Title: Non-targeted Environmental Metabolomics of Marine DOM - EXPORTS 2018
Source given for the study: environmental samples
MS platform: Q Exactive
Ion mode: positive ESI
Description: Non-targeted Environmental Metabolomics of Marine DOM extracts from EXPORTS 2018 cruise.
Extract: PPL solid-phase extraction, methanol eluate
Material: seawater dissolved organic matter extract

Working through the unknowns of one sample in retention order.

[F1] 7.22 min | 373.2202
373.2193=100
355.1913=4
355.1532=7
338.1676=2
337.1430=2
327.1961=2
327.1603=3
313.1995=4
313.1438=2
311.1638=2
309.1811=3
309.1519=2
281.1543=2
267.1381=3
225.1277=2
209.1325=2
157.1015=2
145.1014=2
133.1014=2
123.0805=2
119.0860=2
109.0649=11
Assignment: Tentative composition C17H34NaO7+. This ion alone may not settle the call.

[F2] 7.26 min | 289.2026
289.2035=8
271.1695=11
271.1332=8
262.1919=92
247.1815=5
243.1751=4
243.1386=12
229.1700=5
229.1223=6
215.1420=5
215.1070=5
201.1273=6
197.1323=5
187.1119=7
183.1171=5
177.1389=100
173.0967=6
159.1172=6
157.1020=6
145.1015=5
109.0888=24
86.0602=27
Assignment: Losses from the precursor: HCN to 262.1919. By mass alone: 86.0602 C4H8NO+. Tentative formulas, best first: C16H25N4O+ (score 0.41, explains 73%). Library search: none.

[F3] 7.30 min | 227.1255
227.1257=100 C10H20NaO4+ precursor
209.1659=7
169.0858=18
167.1064=8 C10H15O2+ loss of H5NaO2
167.0708=13
163.1118=8
149.1325=6
149.0963=15 C10H13O+ loss of H7NaO3
139.0755=7 C8H11O2+ loss of C2H9NaO2
135.0804=11 C9H11O+ loss of CH9NaO3
123.1170=8 C9H15+
123.0806=35 C8H11O+
121.1013=17 C9H13+
109.1012=8 C8H13+
109.0652=19 C7H9O+
107.0860=12 C8H11+
100.1122=33
97.0648=8 C6H9O+
95.0857=12 C7H11+
93.0701=11 C7H9+
90.9768=15
81.0701=10 C6H9+
Assignment: Tentative composition C10H20NaO4+. (p = 0.64)

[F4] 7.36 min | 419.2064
419.2107=100 C23H31O7+ precursor
401.1991=39
401.1500=24
387.1383=22
383.1871=34
375.1792=16
373.2021=17 C22H29O5+ loss of CH2O2
373.1642=18 C21H25O6+ loss of C2H6O
355.1912=31 C22H27O4+ loss of CH2O2 + H2O
341.1753=18 C21H25O4+ loss of C2H6O3
337.1805=18 C22H25O3+ loss of CH6O4
323.1643=16 C21H23O3+ loss of C2H8O4
309.1853=16 C21H25O2+
183.1167=15 C14H15+
173.0961=17 C12H13O+
145.1011=17 C11H13+
135.0805=15 C9H11O+
123.0804=20 C8H11O+
123.0424=23
119.0858=15 C9H11+
107.0857=16 C8H11+
95.0856=18 C7H11+
Assignment: Tentative composition C23H31O7+. (p = 0.82)

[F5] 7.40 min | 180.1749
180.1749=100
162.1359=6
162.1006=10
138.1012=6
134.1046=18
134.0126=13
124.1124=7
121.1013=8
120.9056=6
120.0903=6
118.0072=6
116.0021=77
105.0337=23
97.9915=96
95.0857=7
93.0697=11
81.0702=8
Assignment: Tentative composition C12H22N+. This scan alone may not settle the call. Some main peaks are unassigned, so the spectrum may be mixed.

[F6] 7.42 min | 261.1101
261.1090=100 C13H18NaO4+ precursor
243.1380=12
243.1016=8
215.1434=8
215.1070=8
201.1274=8
201.0916=6 C13H13O2+ loss of H5NaO2
197.1326=5
187.1491=5
187.1116=5 C13H15O+ loss of H3NaO3
173.1327=6
173.0958=4 C12H13O+ loss of CH5NaO3
169.1008=4 C13H13+ loss of H5NaO4
161.0959=4 C11H13O+
159.1172=6 C12H15+
159.0802=4 C11H11O+
151.0759=7 C9H11O2+
145.1009=4 C11H13+
131.0854=4 C10H11+
123.0801=4 C8H11O+
119.0853=4 C9H11+
107.0856=5 C8H11+
Assignment: Likely formula C13H18O4 ([M+Na]+, ion C13H18NaO4+). (p = 0.88)

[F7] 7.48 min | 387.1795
387.1791=100 C22H27O6+ precursor
369.2073=4
369.1689=12 C22H25O5+ loss of H2O
343.1904=4 C21H27O4+ loss of CO2
343.1519=3
341.1745=7 C21H25O4+ loss of CH2O2
327.1580=3
323.1649=5 C21H23O3+ loss of CH2O2 + H2O
299.1651=3 C19H23O3+ loss of C3H4O3
295.1703=4 C20H23O2+ loss of C2H4O4
267.1373=4 C18H19O2+
253.1594=3 C18H21O+
183.1168=4 C14H15+
171.1172=3 C13H15+
159.1169=3 C12H15+
157.1014=4 C12H13+
123.0804=3 C8H11O+
123.0421=4
109.0649=4 C7H9O+
107.0858=4 C8H11+
97.0650=4 C6H9O+
95.0856=4 C7H11+
Assignment: Tentative composition C22H27O6+. This ion alone may not settle the call. (p = 0.53)

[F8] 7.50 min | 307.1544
307.1530=100 C17H23O5+ precursor
290.2074=15
289.1796=26
289.1433=30 C17H21O4+ loss of H2O
271.1670=17
271.1342=19
261.1485=31 C16H21O3+ loss of CH2O2
247.1326=20 C15H19O3+ loss of C2H4O2
243.1744=15
243.1383=25 C16H19O2+ loss of CH2O2 + H2O
229.1230=21 C15H17O2+ loss of C2H6O3
219.1376=19 C14H19O2+ loss of C3H4O3
201.1274=21 C14H17O+
187.1119=19 C13H15O+
183.1174=14 C14H15+
173.1327=16 C13H17+
173.0960=14 C12H13O+
159.1171=19 C12H15+
145.1012=18 C11H13+
121.1013=14 C9H13+
119.0854=14 C9H11+
107.0856=19 C8H11+
Assignment: Likely formula C17H22O5 ([M+H]+, ion C17H23O5+). (p = 0.78)

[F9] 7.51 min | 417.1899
417.1899=100 C23H29O7+ precursor
399.2195=6
399.1746=11
385.1664=6
381.1706=6 C23H25O5+ loss of 2 H2O
373.1611=5
357.1694=4 C21H25O5+ loss of C2H4O2
355.1891=5
353.1749=8 C22H25O4+ loss of CH2O2 + H2O
339.1590=5 C21H23O4+ loss of C2H6O3
311.1642=6 C20H23O3+
293.1525=4
197.1322=4 C15H17+
195.1176=4 C15H15+
187.1118=4 C13H15O+
161.0960=4 C11H13O+
123.0804=5 C8H11O+
123.0416=4
119.0858=4 C9H11+
107.0857=4 C8H11+
95.0855=5 C7H11+
93.0700=4 C7H9+
Assignment: Tentative composition C23H29O7+. This ion alone may not settle the call. (p = 0.63)

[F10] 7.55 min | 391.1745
391.1731=100 C21H27O7+ precursor
373.2040=15
373.1606=16
359.1483=10 C20H23O6+ loss of CH4O
355.1915=10
345.1692=9 C20H25O5+ loss of CH2O2
331.1544=8 C19H23O5+ loss of C2H4O2
327.1959=12
327.1587=11 C20H23O4+ loss of CH2O2 + H2O
313.1428=8 C19H21O4+ loss of C2H6O3
309.1848=8
285.1808=8
285.1487=7 C18H21O3+
267.1383=8 C18H19O2+
189.0916=9 C12H13O2+
171.1168=7 C13H15+
167.0340=8 C8H7O4+
149.0235=90 C8H5O3+
145.1011=7 C11H13+
123.0804=7 C8H11O+
107.0856=10 C8H11+
81.0336=9 C5H5O+
Assignment: Likely formula C21H26O7 ([M+H]+, ion C21H27O7+). (p = 0.79)

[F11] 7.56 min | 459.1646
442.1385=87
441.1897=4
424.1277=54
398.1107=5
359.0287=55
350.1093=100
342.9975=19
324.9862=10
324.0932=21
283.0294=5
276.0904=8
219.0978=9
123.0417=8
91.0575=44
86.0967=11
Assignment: Losses from the precursor: NH3 to 442.1385, H2O + NH3 to 424.1277. By mass alone: 86.0967 C5H12N+. No formula scored well. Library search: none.

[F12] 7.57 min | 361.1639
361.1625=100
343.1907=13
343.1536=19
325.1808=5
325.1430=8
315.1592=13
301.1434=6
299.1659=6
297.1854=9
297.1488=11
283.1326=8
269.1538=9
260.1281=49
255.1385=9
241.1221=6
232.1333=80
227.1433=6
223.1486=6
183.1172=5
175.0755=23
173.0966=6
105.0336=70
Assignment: Losses from the precursor: H2O to 343.1536, CH2O2 to 315.1592, CH2O2 + H2O to 297.1488. No formula scored well. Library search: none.

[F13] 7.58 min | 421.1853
421.1852=100 C22H29O8+ precursor
403.2207=22
403.1674=17
389.1631=11
385.2026=12
385.1638=11 C22H25O6+ loss of 2 H2O
377.1553=15
357.2082=12
357.1696=12 C21H25O5+ loss of CH2O2 + H2O
343.1913=10 C21H27O4+ loss of CH2O4
343.1547=11 C20H23O5+ loss of C2H6O3
325.1438=10 C20H21O4+ loss of C2H8O4
297.1863=10
283.1331=10 C18H19O3+
255.1390=11 C17H19O2+
203.1071=10 C13H15O2+
133.1015=10 C10H13+
121.1014=12 C9H13+
119.0858=10 C9H11+
109.0649=9 C7H9O+
107.0856=10 C8H11+
97.0650=10 C6H9O+
Assignment: Tentative composition C22H29O8+. This scan alone may not settle the call. (p = 0.88)

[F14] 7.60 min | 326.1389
326.1376=18 C19H20NO4+ precursor
309.1695=37
309.1332=20
291.1592=34
291.1226=10
277.1426=8
277.1072=10
273.1492=12
263.1644=15
256.0970=89 C15H14NO3+ loss of C4H6O
245.1533=15
239.0703=64 C15H11O3+ loss of C4H9NO
238.0865=100 C15H12NO2+ loss of C4H8O2
231.1386=9
211.0757=19 C14H11O2+
210.0916=21 C14H12NO+
195.0807=27 C14H11O+
167.0856=51 C13H11+
159.1167=9 C12H15+
137.0474=10
133.0523=31 C8H7NO+•
105.0338=11 C7H5O+
Assignment: Tentative composition C19H20NO4+. (p = 0.82)

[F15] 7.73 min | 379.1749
379.1760=100 C20H27O7+ precursor
362.1650=18
361.2018=26
361.1631=36
347.1483=15 C19H23O6+ loss of CH4O
343.1900=19
343.1558=19
333.1672=16
319.1858=16
319.1539=16 C18H23O5+ loss of C2H4O2
315.1957=20
315.1587=30 C19H23O4+ loss of CH2O2 + H2O
301.1801=17 C19H25O3+ loss of CH2O4
301.1432=20 C18H21O4+ loss of C2H6O3
297.1486=15 C19H21O3+ loss of CH6O4
283.1325=15 C18H19O3+ loss of C2H8O4
273.1487=15 C17H21O3+
255.1377=16 C17H19O2+
187.1117=15 C13H15O+
171.1168=17 C13H15+
159.1168=19 C12H15+
133.1017=15 C10H13+
Assignment: Likely formula C20H26O7 ([M+H]+, ion C20H27O7+). (p = 0.92)

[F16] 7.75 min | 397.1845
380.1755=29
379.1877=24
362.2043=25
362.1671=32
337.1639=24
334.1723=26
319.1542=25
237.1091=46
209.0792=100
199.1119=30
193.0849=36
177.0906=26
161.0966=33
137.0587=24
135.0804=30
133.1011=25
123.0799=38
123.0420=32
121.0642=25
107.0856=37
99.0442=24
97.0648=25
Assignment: Losses from the precursor: C2H4O2 to 337.1639. By mass alone: 135.0804 C9H11O+, 133.1011 C10H13+, 107.0856 C8H11+, 99.0442 C5H7O2+, 97.0648 C6H9O+. No formula scored well. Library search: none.

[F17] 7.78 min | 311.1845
311.1846=100 C16H24N4NaO+ precursor
294.1422=1
293.1756=1
243.1345=4 C12H18N3NaO+•
237.1095=2
208.0823=1
193.0842=1
181.0844=2
176.0921=20
175.0844=22 C8H12N2NaO+
139.0750=1
133.1012=1 C10H13+
123.0804=2 C8H11O+
123.0417=2
121.1012=1 C9H13+
119.0855=1 C9H11+
109.1014=1 C8H13+
107.0855=1 C8H11+
97.0649=1 C6H9O+
95.0856=1 C7H11+
91.0393=2
80.0472=1 C3H7NNa+
Assignment: Tentative composition C16H24N4NaO+. This ion alone may not settle the call. (p = 0.63)

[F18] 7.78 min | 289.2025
289.2021=39 C16H25N4O+ precursor
271.1691=8
271.1328=4
243.1380=6
221.1525=33 C12H19N3O+•
206.1289=7 C11H16N3O+ loss of C5H9N
177.1391=10 C11H17N2+
113.0710=100 C5H9N2O+
109.0887=15
85.0762=15 C4H9N2+
Assignment: Tentative composition C16H25N4O+. This ion alone may not settle the call. (p = 0.53)

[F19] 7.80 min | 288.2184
288.2196=100 C16H26N5+ precursor
271.1908=16
253.1802=12
244.1810=36 C15H22N3+ loss of CH4N2
235.1699=8
193.1591=9
179.1067=10
176.1312=8 C11H16N2+•
175.1482=12 C13H19+
152.1185=14 C8H14N3+
149.1328=16 C11H17+
123.0806=8
121.1012=8 C9H13+
119.0856=8 C9H11+
113.0600=10
111.0805=11
109.1011=18 C8H13+
107.0857=8 C8H11+
100.1121=9 C6H14N+
97.0647=16
95.0857=15 C7H11+
83.0857=13 C6H11+
Assignment: Tentative composition C16H26N5+. This ion alone may not settle the call. (p = 0.68)

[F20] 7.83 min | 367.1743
350.1679=60
349.1990=49
349.1682=56
332.1570=91
331.1911=42
307.1544=42 C17H23O5+ loss of H5NaO2
303.1947=49
303.1587=58
237.1101=100 C11H18NaO4+
229.1223=44 C15H17O2+
203.1067=41
201.1268=42 C14H17O+
179.0688=61 C8H12NaO3+
159.1169=44 C12H15+
145.1016=44 C11H13+
137.0579=55 C6H10NaO2+
123.0809=53 C8H11O+
123.0417=80 C5H8NaO2+
119.0858=44 C9H11+
109.1011=47 C8H13+
107.0856=45 C8H11+
95.0856=43 C7H11+
Assignment: Tentative composition C17H28NaO7+. This scan alone may not settle the call. (p = 0.71)

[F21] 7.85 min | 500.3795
483.3517=5 C24H51O9+ loss of NH3
433.1902=4
233.1752=15 C12H25O4+
175.1329=38 C9H19O3+
117.0911=100 C6H13O2+
117.0550=5 C5H9O3+
115.0755=19 C6H11O2+
99.0806=6 C6H11O+
97.0650=7 C6H9O+
95.0854=4 C7H11+
Assignment: [M+NH4]+ of C24H50O9, probably PPG (8), CC(O)COC(C)COC(C)COC(C)COC(C)COC(C)COC(C)COC(C)CO. Likely class: Organooxygen compounds. (p = 0.73).
Candidates for C24H50O9 [M+NH4]+, with the chance of each: PPG (8), CC(O)COC(C)COC(C)COC(C)COC(C)COC(C)COC(C)COC(C)CO, p=73% | OCCCOCCCOCCCOCCCOCCCOCCCOCCCOCCCO, p=5% | CC(O)COC(C)COC(C)COC(C)COCC(C)OCC(C)OCC(C)OCC(C)O, p=4% | none of these, p=18%

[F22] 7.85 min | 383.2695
366.1999=20
366.1631=14
348.1885=28
330.1788=15
320.1958=14
301.1807=15
237.1107=16
203.1066=18 C13H15O2+
193.0847=16
192.1383=100 C12H18NO+
181.0850=15
161.0962=14 C11H13O+
137.0965=14 C9H13O+
137.0579=17
123.0804=27 C8H11O+
123.0419=35
121.1013=22 C9H13+
119.0488=24 C8H7O+
109.0649=17 C7H9O+
105.0699=15 C8H9+
97.0649=17 C6H9O+
81.0701=15 C6H9+
Assignment: Ion formula C24H35N2O2+; adduct and structure open. This scan alone may not settle the call. (p = 0.97)
